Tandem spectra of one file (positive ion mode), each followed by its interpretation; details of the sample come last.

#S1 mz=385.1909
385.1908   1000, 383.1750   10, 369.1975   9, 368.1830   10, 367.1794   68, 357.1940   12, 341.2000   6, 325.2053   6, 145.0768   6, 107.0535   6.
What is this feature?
Best ion formula, uncertain: C25H25N2O2+. This scan alone may not settle the call. RT 3.2 min.
Peak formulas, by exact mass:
- 145.0768 C9H9N2+
- 341.2000 C24H25N2+
- 367.1794 C25H23N2O+
- 385.1908 C25H25N2O2+ precursor
Candidates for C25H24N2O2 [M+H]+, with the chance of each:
- 17% 6-[4-(acridin-9-ylamino)phenyl]hexanoic acid, O=C(O)CCCCCc1ccc(Nc2c3ccccc3nc3ccccc23)cc1
- 83% something else

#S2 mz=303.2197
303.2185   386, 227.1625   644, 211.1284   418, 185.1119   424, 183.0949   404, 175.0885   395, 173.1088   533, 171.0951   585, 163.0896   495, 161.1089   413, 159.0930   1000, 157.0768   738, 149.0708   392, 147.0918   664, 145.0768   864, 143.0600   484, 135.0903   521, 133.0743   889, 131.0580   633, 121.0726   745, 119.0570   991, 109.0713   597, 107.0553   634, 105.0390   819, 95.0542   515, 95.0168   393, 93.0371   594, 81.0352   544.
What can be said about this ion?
Unknown. RT 3.2 min.

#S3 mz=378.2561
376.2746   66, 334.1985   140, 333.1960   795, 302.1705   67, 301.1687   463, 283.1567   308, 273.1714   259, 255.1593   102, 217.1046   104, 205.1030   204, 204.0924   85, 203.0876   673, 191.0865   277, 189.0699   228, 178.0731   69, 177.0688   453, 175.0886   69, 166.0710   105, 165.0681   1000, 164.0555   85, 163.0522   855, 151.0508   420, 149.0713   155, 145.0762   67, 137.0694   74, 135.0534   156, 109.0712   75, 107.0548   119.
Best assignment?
Low-mass fragments fit 145.0762 C9H9N2+. RT 3.3 min.

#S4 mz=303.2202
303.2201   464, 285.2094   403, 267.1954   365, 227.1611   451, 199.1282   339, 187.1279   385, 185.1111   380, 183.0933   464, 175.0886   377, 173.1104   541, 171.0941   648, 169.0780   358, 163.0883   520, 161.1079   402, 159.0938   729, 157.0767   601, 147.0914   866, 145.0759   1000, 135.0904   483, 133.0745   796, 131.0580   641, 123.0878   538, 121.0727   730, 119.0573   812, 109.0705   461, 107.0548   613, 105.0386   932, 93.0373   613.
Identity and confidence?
Precursor loses H2O to 285.2094. Low-mass fragments fit 161.1079 C10H13N2+. RT 3.2 min.

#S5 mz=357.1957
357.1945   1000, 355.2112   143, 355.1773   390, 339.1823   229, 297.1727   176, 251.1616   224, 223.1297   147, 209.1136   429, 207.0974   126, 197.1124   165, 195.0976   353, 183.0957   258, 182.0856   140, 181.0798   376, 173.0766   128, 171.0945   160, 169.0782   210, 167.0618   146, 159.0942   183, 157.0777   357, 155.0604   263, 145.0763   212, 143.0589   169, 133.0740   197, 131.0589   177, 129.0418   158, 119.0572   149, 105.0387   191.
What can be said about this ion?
Precursor loses C2H4O2 to 297.1727. Low-mass fragments fit 145.0763 C9H9N2+. RT 3.2 min.

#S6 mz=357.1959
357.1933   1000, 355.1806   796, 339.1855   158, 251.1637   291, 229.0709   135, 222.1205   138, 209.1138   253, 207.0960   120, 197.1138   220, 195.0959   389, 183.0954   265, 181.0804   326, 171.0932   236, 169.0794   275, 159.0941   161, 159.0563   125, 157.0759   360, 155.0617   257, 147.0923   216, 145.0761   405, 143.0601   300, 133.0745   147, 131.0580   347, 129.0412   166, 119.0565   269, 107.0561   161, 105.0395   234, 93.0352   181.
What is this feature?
Precursor loses H2O to 339.1855. Low-mass fragments fit 157.0759 C10H9N2+, 145.0761 C9H9N2+, 143.0601 C9H7N2+. RT 3.2 min.

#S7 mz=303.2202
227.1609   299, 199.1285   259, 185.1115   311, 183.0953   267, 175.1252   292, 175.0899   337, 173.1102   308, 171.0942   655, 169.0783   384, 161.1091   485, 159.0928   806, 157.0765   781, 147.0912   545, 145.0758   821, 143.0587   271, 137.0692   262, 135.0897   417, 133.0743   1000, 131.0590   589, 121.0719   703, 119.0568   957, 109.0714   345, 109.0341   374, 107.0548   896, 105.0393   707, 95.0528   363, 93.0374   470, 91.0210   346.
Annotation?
Low-mass fragments fit 157.0765 C10H9N2+. RT 3.3 min.

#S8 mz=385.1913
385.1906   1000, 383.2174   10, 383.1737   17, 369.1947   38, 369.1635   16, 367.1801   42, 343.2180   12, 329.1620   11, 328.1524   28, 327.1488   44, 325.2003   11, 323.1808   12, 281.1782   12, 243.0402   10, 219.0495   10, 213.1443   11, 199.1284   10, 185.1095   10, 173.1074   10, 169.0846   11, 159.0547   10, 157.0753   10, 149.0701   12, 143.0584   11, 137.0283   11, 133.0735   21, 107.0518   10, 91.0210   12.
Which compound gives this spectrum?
Best ion formula, uncertain: C25H25N2O2+. This scan alone may not settle the call. RT 3.3 min.

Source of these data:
Sample origin: Sarcophyton glaucum
Mass spectrometer: maXis
Preparation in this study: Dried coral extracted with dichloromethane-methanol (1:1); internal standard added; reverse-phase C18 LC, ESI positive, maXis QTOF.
Genotype: clade F
Extract: dichloromethane-methanol (1:1)
Latitude and longitude as deposited: 7.27 N, 134.53 E
Material: soft coral tissue, dried
Method: C18 reverse phase, ESI positive, maXis
Project: Sarcophyton coral samples from Palau
MassIVE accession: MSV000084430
